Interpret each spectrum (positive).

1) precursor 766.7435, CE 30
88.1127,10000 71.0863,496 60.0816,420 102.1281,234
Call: Best ion formula, uncertain: C52H96NO2+. (p = 0.74). Eluted at 1755 s.
Peak assignments: 88.1127: C5H14N+; 71.0863: C5H11+; 60.0816: C3H10N+

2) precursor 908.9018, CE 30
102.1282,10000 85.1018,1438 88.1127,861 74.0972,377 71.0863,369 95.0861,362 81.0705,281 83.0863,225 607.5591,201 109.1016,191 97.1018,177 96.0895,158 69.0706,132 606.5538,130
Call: By mass alone: 102.1282 C6H16N+, 88.1127 C5H14N+, 85.1018 C6H13+. No confident formula. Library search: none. Eluted at 1756 s.

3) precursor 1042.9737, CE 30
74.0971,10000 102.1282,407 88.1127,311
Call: Best ion formula, uncertain: C67H128NO6+. (p = 0.83). Eluted at 1757 s.

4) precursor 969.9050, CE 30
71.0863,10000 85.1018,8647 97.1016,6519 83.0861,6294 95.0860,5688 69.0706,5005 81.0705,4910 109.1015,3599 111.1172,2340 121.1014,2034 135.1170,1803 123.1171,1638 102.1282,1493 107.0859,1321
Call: Best ion formula, uncertain: C63H118NO5+. Eluted at 1758 s.

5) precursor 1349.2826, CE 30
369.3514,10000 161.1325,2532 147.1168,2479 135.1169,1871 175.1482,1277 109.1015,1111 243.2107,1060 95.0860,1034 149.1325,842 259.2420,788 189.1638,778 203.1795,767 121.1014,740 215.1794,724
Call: By mass alone: 161.1325 C12H17+, 149.1325 C11H17+, 147.1168 C11H15+, 135.1169 C10H15+, 121.1014 C9H13+, 109.1015 C8H13+, 95.0860 C7H11+. No confident formula. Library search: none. Eluted at 1760 s.

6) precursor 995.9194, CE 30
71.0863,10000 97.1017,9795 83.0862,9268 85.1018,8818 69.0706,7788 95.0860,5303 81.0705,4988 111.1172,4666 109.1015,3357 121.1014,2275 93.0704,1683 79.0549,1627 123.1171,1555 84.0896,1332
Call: By mass alone: 123.1171 C9H15+, 121.1014 C9H13+, 111.1172 C8H15+, 109.1015 C8H13+, 97.1017 C7H13+, 95.0860 C7H11+, 93.0704 C7H9+, 85.1018 C6H13+, 83.0862 C6H11+, 81.0705 C6H9+, 79.0549 C6H7+, 71.0863 C5H11+, 69.0706 C5H9+. No confident formula. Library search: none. Eluted at 1760 s.

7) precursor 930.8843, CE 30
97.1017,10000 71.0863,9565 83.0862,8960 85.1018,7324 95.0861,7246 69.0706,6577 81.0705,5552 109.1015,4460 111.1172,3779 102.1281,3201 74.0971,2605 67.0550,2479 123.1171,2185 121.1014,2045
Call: By mass alone: 123.1171 C9H15+, 121.1014 C9H13+, 111.1172 C8H15+, 109.1015 C8H13+, 102.1281 C6H16N+, 97.1017 C7H13+, 95.0861 C7H11+, 85.1018 C6H13+, 83.0862 C6H11+, 81.0705 C6H9+, 74.0971 C4H12N+, 71.0863 C5H11+, 69.0706 C5H9+, 67.0550 C5H7+. No confident formula. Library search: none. Eluted at 1760 s.

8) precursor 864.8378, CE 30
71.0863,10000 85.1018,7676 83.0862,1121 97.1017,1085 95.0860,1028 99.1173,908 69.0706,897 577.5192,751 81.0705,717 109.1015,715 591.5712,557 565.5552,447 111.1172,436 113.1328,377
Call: Best ion formula, uncertain: C55H110NO5+. Eluted at 1762 s.
Peak assignments: 591.5712: C39H75O3+; 565.5552: C37H73O3+; 111.1172: C8H15+; 109.1015: C8H13+; 99.1173: C7H15+; 97.1017: C7H13+; 95.0860: C7H11+; 85.1018: C6H13+; 83.0862: C6H11+; 81.0705: C6H9+; 71.0863: C5H11+; 69.0706: C5H9+

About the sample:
Organism: Homo sapiens
MS platform: Thermo Q Exactive Orbitrap
Sample: material: pancreatic cancer cells; extract: methanol/MTBE/water lipid extraction (upper MTBE phase); strain: MiaPaCa-2; chromatography: Reversed phase; Cadenza CD-C18 HPLC column (3.0 μm) 2.0 mm i.d. x 150 mm length (Imtakt, CD025)
Project: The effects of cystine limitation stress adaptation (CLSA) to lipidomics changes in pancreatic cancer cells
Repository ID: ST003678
